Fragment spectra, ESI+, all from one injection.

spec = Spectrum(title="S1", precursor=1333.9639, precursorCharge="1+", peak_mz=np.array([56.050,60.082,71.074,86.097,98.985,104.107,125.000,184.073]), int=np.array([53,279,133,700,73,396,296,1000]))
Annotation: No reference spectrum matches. No confident formula. Low-mass fragments fit 104.107 C5H14NO+, 86.097 C5H12N+, 60.082 C3H10N+, 56.050 C3H6N+. Possible markers: 104.107 (choline). Retention time: 12.9 min.

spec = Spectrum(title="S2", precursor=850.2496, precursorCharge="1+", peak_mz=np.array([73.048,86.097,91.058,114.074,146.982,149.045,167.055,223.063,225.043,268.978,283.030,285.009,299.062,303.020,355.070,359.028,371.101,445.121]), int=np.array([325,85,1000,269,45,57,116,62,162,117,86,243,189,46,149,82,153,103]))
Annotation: Reads as siloxane background ion. Retention time: 14.2 min.

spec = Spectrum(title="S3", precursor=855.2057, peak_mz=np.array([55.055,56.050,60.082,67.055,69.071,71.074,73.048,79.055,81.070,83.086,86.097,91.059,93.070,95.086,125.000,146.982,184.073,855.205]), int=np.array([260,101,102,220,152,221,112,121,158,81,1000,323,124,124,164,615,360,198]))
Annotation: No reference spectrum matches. No confident formula. Low-mass fragments fit 95.086 C7H11+, 93.070 C7H9+, 86.097 C5H12N+, 83.086 C6H11+, 81.070 C6H9+, 79.055 C6H7+, 69.071 C5H9+, 67.055 C5H7+, 60.082 C3H10N+. Retention time: 14.3 min.

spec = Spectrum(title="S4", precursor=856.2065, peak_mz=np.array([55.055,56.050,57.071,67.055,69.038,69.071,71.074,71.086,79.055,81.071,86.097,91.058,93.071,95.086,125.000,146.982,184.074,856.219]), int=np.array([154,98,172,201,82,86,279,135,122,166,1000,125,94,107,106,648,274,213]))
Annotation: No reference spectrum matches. No confident formula. Low-mass fragments fit 95.086 C7H11+, 93.071 C7H9+, 86.097 C5H12N+, 81.071 C6H9+, 79.055 C6H7+, 71.086 C5H11+, 69.071 C5H9+, 67.055 C5H7+. Retention time: 14.3 min.

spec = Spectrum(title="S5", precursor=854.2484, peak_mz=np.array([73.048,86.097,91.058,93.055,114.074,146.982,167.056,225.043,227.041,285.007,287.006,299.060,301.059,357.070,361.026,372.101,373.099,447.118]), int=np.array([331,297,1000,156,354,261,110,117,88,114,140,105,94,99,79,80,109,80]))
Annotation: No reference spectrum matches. No confident formula. Low-mass fragments fit 93.055 C3H9O3+, 86.097 C5H12N+. Retention time: 14.5 min.

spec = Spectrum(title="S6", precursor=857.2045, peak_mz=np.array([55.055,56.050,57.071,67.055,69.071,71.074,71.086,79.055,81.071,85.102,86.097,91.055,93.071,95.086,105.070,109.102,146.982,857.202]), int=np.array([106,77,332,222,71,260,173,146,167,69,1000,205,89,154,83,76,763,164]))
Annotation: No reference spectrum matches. No confident formula. Low-mass fragments fit 109.102 C8H13+, 105.070 C8H9+, 95.086 C7H11+, 93.071 C7H9+, 91.055 C7H7+, 86.097 C5H12N+, 85.102 C6H13+, 81.071 C6H9+, 79.055 C6H7+, 71.086 C5H11+, 69.071 C5H9+, 67.055 C5H7+, 56.050 C3H6N+. Possible markers: 91.055 (benzyl or tropylium). Retention time: 14.6 min.

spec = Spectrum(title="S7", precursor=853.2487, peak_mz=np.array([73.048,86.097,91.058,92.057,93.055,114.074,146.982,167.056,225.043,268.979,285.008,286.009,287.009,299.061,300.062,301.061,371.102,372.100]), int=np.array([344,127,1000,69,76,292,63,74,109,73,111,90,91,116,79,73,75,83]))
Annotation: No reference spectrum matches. No confident formula. Low-mass fragments fit 93.055 C3H9O3+, 86.097 C5H12N+. Retention time: 14.6 min.

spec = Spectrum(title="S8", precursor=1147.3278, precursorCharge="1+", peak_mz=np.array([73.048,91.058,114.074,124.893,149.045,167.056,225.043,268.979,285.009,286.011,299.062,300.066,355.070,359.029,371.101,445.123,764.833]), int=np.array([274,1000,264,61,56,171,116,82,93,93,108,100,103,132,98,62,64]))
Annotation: Reads as siloxane background ion. Retention time: 15.2 min.

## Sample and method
Mass spectrometer: Q Exactive
Preparation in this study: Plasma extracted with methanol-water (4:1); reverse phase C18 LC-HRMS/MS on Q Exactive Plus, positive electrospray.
Method: C18 positive, Q Exactive Plus
Run type: pooled QC
Dataset: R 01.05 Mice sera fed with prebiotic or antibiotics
